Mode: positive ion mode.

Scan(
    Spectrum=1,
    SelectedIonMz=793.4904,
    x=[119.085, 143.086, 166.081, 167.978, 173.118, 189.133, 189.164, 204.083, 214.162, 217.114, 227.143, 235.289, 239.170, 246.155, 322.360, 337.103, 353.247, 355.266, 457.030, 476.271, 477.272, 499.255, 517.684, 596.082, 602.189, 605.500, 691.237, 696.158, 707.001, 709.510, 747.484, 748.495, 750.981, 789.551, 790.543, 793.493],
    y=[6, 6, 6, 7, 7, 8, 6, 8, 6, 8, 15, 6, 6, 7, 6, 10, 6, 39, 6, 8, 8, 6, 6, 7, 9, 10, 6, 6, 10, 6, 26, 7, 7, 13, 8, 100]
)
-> Mass differences fit CH2O2 to 747.484. Low-mass fragments fit 143.086 C11H11+, 119.085 C9H11+. It comes off at 392 s.

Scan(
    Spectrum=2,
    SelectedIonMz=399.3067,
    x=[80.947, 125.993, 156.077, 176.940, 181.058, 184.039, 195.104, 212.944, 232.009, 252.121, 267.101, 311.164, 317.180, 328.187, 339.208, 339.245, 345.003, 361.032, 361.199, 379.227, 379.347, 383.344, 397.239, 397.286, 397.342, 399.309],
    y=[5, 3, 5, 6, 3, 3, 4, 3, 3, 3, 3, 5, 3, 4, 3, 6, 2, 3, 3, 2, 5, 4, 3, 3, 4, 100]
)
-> The ion is C21H44NaO5+. Another ion of the same compound would help confirm this. It comes off at 391 s.

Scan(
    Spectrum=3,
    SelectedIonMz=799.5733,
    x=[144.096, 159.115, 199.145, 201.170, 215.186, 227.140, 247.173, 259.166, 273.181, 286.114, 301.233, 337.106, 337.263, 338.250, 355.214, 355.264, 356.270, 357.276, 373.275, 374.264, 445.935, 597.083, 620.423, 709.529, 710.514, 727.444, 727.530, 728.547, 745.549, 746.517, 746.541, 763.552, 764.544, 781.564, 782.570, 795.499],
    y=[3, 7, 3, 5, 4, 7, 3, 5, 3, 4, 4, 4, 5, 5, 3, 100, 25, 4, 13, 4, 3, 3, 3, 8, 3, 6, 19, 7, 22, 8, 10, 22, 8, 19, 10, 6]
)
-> Ion formula probably C48H79O9+. (p = 0.68). It comes off at 392 s.
Peak assignments: 159.115 = C12H15+ | 337.106 = C20H17O5+ | 355.264 = C24H35O2+ | 373.275 = C24H37O3+ | 709.529 = C41H73O9+ (loss of C7H6) | 727.530 = C48H71O5+ (loss of H8O4) | 763.552 = C48H75O7+ (loss of 2 H2O) | 781.564 = C48H77O8+ (loss of H2O)
Candidates for C48H78O9 [M+H]+, with the chance of each: 0.41 CC(CCC(=O)OC1CCC2(C)C(C1)CC(O)C1C2CC(O)C2(C)C(C(C)CCC(=O)O)CCC12)C1CCC2C3C(O)CC4CC(O)CCC4(C)C3CC(O)C12C | 0.11 CC(CCC(=O)OC(=O)CCC(C)C1CCC2C3C(O)CC4CC(O)CCC4(C)C3CC(O)C12C)C1CCC2C3C(O)CC4CC(O)CCC4(C)C3CC(O)C12C | 0.48 something else

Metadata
Species: Homo sapiens
Acquired on: impact
Clinical group: healthy
Method: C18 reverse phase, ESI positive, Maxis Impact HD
Extract: ethanol-water (9:1)
Time: day 18
Material: feces
Study: Malawi Legume Study
